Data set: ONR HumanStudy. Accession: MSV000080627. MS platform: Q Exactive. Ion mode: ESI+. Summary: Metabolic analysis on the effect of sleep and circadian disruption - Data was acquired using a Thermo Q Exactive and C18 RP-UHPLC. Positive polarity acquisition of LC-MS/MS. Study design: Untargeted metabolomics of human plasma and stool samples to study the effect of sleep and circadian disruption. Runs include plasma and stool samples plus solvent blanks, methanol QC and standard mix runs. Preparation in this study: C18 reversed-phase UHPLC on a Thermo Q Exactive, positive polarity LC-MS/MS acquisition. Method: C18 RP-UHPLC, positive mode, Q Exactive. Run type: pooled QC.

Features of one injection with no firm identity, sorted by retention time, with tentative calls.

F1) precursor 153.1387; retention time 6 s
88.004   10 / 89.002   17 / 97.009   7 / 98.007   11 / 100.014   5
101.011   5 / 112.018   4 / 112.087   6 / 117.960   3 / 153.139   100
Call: Ion formula C9H17N2+; adduct and structure open. Another ion of the same compound would help confirm this.

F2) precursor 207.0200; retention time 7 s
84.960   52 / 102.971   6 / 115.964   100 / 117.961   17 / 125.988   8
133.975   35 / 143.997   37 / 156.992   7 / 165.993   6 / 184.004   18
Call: Reads as inorganic or metal-containing ion. Estimated probability 0.80.

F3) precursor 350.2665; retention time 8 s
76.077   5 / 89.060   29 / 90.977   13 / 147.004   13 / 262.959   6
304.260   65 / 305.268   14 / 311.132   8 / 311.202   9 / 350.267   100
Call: Tentative formulas, best first: C21H36NO3+ (52% of fragment height). Top candidate: [M+H]+ of C21H35NO3. If C21H36NO3+: main product ions: 304.260 C20H34NO+, 76.077 C3H10NO+. Neutral losses: CH2O2 to 304.260.

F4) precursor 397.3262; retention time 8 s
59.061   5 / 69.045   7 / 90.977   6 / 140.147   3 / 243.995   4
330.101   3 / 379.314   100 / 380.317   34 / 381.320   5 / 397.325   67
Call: Best ion formula, uncertain: C18H42N6NaO2+. Another ion of the same compound would help confirm this. Estimated probability 0.55.
Peaks: 59.061 = C2H7N2+; 69.045 = C3H5N2+; 379.314 = C18H40N6NaO+ (loss of H2O); 397.325 = precursor

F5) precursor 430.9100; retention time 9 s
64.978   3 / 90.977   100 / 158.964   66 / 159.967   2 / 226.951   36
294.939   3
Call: Reads as inorganic or metal-containing ion. Estimated probability 0.80.

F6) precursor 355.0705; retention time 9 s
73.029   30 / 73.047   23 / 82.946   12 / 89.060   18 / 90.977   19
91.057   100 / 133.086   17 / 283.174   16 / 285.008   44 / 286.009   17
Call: No confident match or formula.

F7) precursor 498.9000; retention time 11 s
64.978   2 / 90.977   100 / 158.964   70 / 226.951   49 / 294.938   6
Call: Likely salt cluster ion: C7H3O10F6Na6+. Estimated probability 0.96.

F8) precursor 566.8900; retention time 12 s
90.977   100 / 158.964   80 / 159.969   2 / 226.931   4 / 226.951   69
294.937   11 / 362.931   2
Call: Reads as inorganic or metal-containing ion. Estimated probability 0.80.

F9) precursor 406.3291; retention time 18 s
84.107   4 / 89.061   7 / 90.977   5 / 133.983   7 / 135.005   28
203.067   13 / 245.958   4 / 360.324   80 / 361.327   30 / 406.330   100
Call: Neutral losses: CH2O2 to 360.324.

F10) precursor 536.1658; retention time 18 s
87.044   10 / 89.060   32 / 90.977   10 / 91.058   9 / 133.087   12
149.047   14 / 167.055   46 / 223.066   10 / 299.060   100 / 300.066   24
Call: Reads as siloxane background ion. Estimated probability 0.95.

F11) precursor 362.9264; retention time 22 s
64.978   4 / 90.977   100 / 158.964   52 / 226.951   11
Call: Likely salt cluster ion: C2H9O10SNa6+. Estimated probability 0.97.

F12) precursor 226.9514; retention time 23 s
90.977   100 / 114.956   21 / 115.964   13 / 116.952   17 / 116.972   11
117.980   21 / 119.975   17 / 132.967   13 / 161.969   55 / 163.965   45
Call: Reads as inorganic or metal-containing ion. Estimated probability 0.80.

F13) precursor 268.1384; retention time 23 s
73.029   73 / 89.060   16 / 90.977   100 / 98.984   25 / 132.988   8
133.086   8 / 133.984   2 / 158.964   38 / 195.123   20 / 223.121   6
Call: Not annotated.

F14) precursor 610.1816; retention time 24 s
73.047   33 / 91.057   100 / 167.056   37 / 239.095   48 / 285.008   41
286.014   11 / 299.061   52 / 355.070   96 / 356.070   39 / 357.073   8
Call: Reads as siloxane background ion. Estimated probability 0.95.

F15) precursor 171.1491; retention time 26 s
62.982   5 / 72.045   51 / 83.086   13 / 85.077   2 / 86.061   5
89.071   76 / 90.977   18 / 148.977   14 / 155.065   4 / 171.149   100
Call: Likely 3-Cyclohexyl-1,1-dimethylurea, CN(C)C(=O)NC1CCCCC1 (C9H18N2O, [M+H]+). Estimated probability 0.70.
Chance of each structure for C9H18N2O [M+H]+: 3-Cyclohexyl-1,1-dimethylurea, CN(C)C(=O)NC1CCCCC1 (70%); something else (30%)
Peaks: 72.045 = C3H6NO+ (loss of C6H13N); 83.086 = C6H11+ (*C1CCCCC1); 86.061 = C4H8NO+ (loss of C5H11N); 89.071 = C3H9N2O+ (loss of C6H10); 171.149 = precursor

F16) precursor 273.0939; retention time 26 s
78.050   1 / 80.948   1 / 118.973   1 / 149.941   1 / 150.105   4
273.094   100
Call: Best ion formula, uncertain: C12H17O7+. A better scan would help confirm this. Estimated probability 0.62.

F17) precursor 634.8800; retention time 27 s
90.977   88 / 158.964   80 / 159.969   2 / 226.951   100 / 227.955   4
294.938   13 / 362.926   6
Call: Reads as inorganic or metal-containing ion. Estimated probability 0.80.

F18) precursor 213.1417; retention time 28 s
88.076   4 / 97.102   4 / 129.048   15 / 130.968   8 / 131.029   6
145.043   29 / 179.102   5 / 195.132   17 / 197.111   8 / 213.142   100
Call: Neutral losses: H2O to 195.132.

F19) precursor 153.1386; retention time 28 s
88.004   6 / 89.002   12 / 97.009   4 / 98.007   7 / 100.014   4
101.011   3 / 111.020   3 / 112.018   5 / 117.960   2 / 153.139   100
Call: Best ion formula, uncertain: C9H17N2+. Another ion of the same compound would help confirm this.

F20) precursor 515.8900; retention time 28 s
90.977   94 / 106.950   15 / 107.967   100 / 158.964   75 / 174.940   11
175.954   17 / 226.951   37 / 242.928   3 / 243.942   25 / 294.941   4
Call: Reads as inorganic or metal-containing ion. Estimated probability 0.80.

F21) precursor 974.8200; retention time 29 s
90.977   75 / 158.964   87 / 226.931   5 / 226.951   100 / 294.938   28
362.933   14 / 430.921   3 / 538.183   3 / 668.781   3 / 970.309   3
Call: Likely salt cluster ion: C14H10O24F6Na13+. Estimated probability 0.88.

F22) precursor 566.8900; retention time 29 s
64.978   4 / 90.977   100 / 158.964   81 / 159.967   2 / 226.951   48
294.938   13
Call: Reads as inorganic or metal-containing ion. Estimated probability 0.80.

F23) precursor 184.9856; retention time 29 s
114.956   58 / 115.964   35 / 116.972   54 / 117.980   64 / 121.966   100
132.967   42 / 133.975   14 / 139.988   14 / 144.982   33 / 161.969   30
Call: Reads as inorganic or metal-containing ion. Estimated probability 0.80.

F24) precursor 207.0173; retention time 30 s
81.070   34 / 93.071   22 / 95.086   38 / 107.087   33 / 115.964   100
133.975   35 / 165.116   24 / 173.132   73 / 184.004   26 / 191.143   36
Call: Reads as inorganic or metal-containing ion. A better scan would help confirm this. Estimated probability 0.78.

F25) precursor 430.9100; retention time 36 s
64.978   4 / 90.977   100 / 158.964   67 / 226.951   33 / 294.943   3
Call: Reads as inorganic or metal-containing ion. Estimated probability 0.80.

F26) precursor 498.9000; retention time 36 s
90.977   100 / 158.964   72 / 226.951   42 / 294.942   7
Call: Likely salt cluster ion: C7H3O10F6Na6+. Estimated probability 0.96.

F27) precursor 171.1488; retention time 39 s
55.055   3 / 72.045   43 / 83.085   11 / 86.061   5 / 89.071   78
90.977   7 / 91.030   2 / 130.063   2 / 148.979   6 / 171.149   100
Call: Ion C9H19N2O+, likely [M+H]+ of C9H18N2O; structure open. Estimated probability 0.89.
Chance of each structure for C9H18N2O [M+H]+: 3-Cyclohexyl-1,1-dimethylurea, CN(C)C(=O)NC1CCCCC1 (28%); something else (72%)
Peaks: 72.045 = C3H6NO+ (loss of C6H13N); 83.085 = C6H11+ (loss of C3H8N2O); 86.061 = C4H8NO+ (loss of C5H11N); 89.071 = C3H9N2O+ (loss of C6H10); 171.149 = precursor

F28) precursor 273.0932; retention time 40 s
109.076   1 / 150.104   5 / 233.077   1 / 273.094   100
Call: Best ion formula, uncertain: C12H17O7+. A better scan would help confirm this. Estimated probability 0.74.

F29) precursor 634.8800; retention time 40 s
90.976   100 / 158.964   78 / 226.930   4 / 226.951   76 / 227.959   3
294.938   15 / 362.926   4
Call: Reads as inorganic or metal-containing ion. Estimated probability 0.80.

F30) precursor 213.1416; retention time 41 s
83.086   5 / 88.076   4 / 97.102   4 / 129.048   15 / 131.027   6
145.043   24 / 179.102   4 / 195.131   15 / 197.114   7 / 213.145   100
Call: Neutral losses: H2O to 195.131.

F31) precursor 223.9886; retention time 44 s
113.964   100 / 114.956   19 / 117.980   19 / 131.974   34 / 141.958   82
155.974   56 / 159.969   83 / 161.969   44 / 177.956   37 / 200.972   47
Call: Reads as inorganic or metal-containing ion. Estimated probability 0.80.

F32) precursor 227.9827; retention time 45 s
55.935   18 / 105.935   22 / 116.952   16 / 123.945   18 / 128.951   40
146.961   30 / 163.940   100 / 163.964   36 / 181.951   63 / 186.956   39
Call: Reads as inorganic or metal-containing ion. Estimated probability 0.80.

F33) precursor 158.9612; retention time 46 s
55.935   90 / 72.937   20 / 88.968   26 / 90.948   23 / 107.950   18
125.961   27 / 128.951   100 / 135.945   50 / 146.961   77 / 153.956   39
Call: Reads as inorganic or metal-containing ion. Estimated probability 0.80.

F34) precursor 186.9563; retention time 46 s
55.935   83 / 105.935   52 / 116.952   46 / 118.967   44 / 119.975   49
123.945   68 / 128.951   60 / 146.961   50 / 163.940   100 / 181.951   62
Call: Reads as inorganic or metal-containing ion. Estimated probability 0.80.
